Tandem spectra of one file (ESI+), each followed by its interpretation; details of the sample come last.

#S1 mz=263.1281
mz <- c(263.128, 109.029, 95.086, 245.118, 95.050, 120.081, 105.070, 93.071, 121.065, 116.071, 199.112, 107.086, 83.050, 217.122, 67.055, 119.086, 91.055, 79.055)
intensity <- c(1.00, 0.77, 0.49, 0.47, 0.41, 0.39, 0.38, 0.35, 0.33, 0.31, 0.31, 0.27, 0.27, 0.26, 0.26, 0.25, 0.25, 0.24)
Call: Losses from the precursor: H2O to 245.118, CH2O2 to 217.122, CH2O2 + H2O to 199.112. Small ions: 121.065 C8H9O+, 120.081 C8H10N+, 119.086 C9H11+, 116.071 C5H10NO2+, 109.029 C6H5O2+, 107.086 C8H11+, 105.070 C8H9+, 95.086 C7H11+, 95.050 C6H7O+, 93.071 C7H9+, 91.055 C7H7+, 83.050 C5H7O+, 79.055 C6H7+. Possible markers: 120.081 (phenylalanine immonium), 91.055 (benzyl or tropylium). Energy setting: 27.5.

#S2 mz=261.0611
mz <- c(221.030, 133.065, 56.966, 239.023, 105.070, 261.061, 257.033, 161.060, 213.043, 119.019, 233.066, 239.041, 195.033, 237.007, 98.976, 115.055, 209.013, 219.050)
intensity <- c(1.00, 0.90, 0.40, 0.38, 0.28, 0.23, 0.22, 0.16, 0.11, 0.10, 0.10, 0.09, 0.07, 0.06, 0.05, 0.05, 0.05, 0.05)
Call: Not annotated. Energy setting: 27.5.

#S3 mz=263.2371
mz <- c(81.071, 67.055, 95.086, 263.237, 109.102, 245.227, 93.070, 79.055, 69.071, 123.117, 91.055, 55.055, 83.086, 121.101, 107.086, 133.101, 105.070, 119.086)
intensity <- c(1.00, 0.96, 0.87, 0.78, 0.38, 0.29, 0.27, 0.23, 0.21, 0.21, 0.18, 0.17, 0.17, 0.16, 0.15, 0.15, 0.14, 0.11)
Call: The ion is C18H31O+. (p = 1.00). Energy setting: 27.5.
Annotated peaks: 55.055: C4H7+ | 67.055: C5H7+ loss of C13H24O | 69.071: C5H9+ loss of C13H22O | 79.055: C6H7+ loss of C12H24O | 81.071: C6H9+ loss of C12H22O | 83.086: C6H11+ loss of C12H20O | 91.055: C7H7+ loss of C11H24O | 93.070: C7H9+ loss of C11H22O | 95.086: C7H11+ loss of C11H20O | 105.070: C8H9+ loss of C10H22O | 107.086: C8H11+ loss of C10H20O | 109.102: C8H13+ loss of C10H18O | 119.086: C9H11+ loss of C9H20O | 121.101: C9H13+ loss of C9H18O | 123.117: C9H15+ loss of C9H16O | 133.101: C10H13+ loss of C8H18O | 245.227: C18H29+ loss of H2O | 263.237: precursor

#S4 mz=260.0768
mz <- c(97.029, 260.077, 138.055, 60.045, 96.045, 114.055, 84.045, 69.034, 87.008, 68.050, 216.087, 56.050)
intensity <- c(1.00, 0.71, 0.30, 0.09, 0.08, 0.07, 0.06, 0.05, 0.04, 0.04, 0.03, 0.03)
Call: Tentative composition C10H14NO7+. (p = 0.61). Energy setting: 27.5.
Annotated peaks: 60.045: C2H6NO+ | 69.034: C4H5O+ loss of C6H9NO6 | 84.045: C4H6NO+ loss of C6H8O6 | 87.008: C3H3O3+ loss of C7H11NO4 | 96.045: C5H6NO+ loss of C5H8O6 | 97.029: C5H5O2+ loss of C5H9NO5 | 114.055: C5H8NO2+ loss of C5H6O5 | 138.055: C7H8NO2+ loss of C3H6O5 | 260.077: precursor

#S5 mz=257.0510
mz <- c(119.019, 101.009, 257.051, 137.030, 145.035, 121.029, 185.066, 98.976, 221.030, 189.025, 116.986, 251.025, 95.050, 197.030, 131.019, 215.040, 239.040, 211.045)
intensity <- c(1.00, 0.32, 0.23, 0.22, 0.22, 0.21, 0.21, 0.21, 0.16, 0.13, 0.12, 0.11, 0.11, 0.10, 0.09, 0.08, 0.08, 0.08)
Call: Losses from the precursor: 2 H2O to 221.030. Energy setting: 27.5.

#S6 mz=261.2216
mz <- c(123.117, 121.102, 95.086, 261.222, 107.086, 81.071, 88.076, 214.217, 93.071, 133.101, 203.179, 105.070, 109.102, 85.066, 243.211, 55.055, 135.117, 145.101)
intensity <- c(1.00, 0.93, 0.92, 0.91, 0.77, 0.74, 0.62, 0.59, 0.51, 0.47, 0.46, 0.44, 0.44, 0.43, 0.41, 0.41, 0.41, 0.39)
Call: Tentatively the lipid FA 18:3 (C18H30O2, [M+H-H2O]+). (p = 0.51). Energy setting: 27.5.
Annotated peaks: 55.055: C4H7+ | 81.071: C6H9+ loss of C12H20O | 85.066: C5H9O+ loss of C13H20 | 93.071: C7H9+ loss of C11H20O | 95.086: C7H11+ loss of C11H18O | 105.070: C8H9+ loss of C10H20O | 107.086: C8H11+ loss of C10H18O | 109.102: C8H13+ loss of C10H16O | 121.102: C9H13+ loss of C9H16O | 123.117: C9H15+ loss of C9H14O | 133.101: C10H13+ loss of C8H16O | 135.117: C10H15+ loss of C8H14O | 145.101: C11H13+ loss of C7H16O | 203.179: C15H23+ loss of C3H6O | 243.211: C18H27+ loss of H2O | 261.222: precursor

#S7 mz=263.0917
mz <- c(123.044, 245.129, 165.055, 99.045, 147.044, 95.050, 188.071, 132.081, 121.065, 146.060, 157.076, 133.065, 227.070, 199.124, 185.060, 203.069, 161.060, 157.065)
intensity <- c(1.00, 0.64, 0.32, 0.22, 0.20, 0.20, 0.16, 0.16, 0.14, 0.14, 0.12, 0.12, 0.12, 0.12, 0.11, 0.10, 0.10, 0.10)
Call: Tentative composition C14H15O5+. (p = 0.83). Energy setting: 27.5.
Annotated peaks: 95.050: C6H7O+ loss of C8H8O4 | 99.045: C5H7O2+ loss of C9H8O3 | 121.065: C8H9O+ loss of C6H6O4 | 123.044: C7H7O2+ loss of C7H8O3 | 133.065: C9H9O+ loss of C5H6O4 | 147.044: C9H7O2+ loss of C5H8O3 | 157.065: C11H9O+ loss of C3H6O4 | 161.060: C10H9O2+ loss of C4H6O3 | 165.055: C9H9O3+ loss of C5H6O2 | 185.060: C12H9O2+ loss of C2H6O3 | 227.070: C14H11O3+ loss of 2 H2O

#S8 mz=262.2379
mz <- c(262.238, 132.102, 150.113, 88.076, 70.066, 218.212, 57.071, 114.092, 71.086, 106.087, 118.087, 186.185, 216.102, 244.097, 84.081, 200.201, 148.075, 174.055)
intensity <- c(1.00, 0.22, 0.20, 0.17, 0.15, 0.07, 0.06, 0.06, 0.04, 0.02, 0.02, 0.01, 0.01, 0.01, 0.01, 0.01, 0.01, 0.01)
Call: [M]+ of C14H32NO3; best candidate, uncertain: tris(2-hydroxyethyl)-octylazanium, CCCCCCCC[N+](CCO)(CCO)CCO. (p = 0.68). Energy setting: 27.5.
Annotated peaks: 57.071: C4H9+ | 70.066: C4H8N+ loss of C10H24O3 | 71.086: C5H11+ loss of C9H21NO3 | 84.081: C5H10N+ loss of C9H22O3 | 88.076: C4H10NO+ loss of C10H22O2 | 106.087: C4H12NO2+ loss of C10H20O | 114.092: C6H12NO+ loss of C8H20O2 | 118.087: C5H12NO2+ loss of C9H20O | 132.102: C6H14NO2+ loss of C8H18O | 150.113: C6H16NO3+ loss of C8H16 | 186.185: C11H24NO+ loss of C3H8O2 | 200.201: C12H26NO+ loss of C2H6O2 | 218.212: C12H28NO2+ loss of C2H4O | 262.238: precursor
Possible structures for C14H32NO3 [M]+ (probability): tris(2-hydroxyethyl)-octylazanium, CCCCCCCC[N+](CCO)(CCO)CCO 0.68 | other 0.32

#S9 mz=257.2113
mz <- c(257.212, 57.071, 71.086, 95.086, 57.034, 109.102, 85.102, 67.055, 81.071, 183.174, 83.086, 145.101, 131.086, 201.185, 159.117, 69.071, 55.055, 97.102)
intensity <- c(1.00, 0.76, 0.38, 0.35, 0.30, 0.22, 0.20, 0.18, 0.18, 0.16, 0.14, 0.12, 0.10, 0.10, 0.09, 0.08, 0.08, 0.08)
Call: Probably MG 12:0, C15H30O4, as [M+H-H2O]+. (p = 0.70). Energy setting: 27.5.
Annotated peaks: 55.055: C4H7+ | 57.034: C3H5O+ | 57.071: C4H9+ | 67.055: C5H7+ loss of C10H22O3 | 69.071: C5H9+ loss of C10H20O3 | 71.086: C5H11+ loss of C10H18O3 | 81.071: C6H9+ loss of C9H20O3 | 83.086: C6H11+ loss of C9H18O3 | 85.102: C6H13+ loss of C9H16O3 | 95.086: C7H11+ loss of C8H18O3 | 97.102: C7H13+ loss of C8H16O3 | 109.102: C8H13+ loss of C7H16O3 | 131.086: C10H11+ loss of C5H18O3 | 159.117: C12H15+ loss of C3H14O3 | 183.174: C12H23O+ loss of C3H6O2 | 201.185: C12H25O2+ loss of C3H4O | 257.212: precursor

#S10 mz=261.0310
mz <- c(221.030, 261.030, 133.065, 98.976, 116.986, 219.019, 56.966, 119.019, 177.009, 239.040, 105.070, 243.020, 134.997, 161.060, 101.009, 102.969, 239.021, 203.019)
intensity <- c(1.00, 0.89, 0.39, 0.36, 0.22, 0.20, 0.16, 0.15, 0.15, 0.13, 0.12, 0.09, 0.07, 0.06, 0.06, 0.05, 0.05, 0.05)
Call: Small ions: 133.065 C9H9O+. Energy setting: 27.5.

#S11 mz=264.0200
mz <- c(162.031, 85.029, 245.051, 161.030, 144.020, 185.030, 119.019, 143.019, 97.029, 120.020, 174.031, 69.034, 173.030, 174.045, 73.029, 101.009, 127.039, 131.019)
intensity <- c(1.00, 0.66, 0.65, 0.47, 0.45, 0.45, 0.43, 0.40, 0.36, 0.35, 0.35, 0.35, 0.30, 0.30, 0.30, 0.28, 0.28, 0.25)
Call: Unassigned. Energy setting: 27.5.

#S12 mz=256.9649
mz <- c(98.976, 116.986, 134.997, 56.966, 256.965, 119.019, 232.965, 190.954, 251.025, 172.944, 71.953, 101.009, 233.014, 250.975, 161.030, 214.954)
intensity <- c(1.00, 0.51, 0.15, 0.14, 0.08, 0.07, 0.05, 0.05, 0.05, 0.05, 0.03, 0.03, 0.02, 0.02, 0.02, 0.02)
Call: Reads as inorganic or metal-containing ion. (p = 0.80). Energy setting: 27.5.

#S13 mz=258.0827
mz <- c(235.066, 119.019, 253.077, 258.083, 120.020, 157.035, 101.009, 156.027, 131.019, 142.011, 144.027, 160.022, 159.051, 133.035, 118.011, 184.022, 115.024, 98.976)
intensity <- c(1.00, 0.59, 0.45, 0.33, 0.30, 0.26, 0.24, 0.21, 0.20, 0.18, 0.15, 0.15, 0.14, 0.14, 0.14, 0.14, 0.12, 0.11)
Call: Unassigned. Energy setting: 27.5.

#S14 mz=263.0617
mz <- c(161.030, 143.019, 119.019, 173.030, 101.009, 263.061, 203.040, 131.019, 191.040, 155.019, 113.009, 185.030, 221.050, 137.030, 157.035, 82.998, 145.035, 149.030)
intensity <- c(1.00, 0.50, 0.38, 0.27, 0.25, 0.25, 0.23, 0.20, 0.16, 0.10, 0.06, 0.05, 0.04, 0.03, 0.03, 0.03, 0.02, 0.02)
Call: Losses from the precursor: C2H4O2 to 203.040, C5H8O4 to 131.019, C6H10O5 to 101.009. Energy setting: 27.5.

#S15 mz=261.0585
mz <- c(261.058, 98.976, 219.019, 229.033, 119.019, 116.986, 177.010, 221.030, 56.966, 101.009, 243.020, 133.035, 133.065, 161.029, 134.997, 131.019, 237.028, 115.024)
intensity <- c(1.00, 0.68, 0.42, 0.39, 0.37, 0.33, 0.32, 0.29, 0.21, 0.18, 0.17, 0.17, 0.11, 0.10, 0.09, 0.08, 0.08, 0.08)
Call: Losses from the precursor: CH4O to 229.033. Small ions: 133.065 C9H9O+. Energy setting: 27.5.

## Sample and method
Source given for the study: Nephrolepis auriculata
Instrument: Q Exactive
Title: Reference metabolome of Nephrolepis auriculata, several tissues, redundant spectra removed
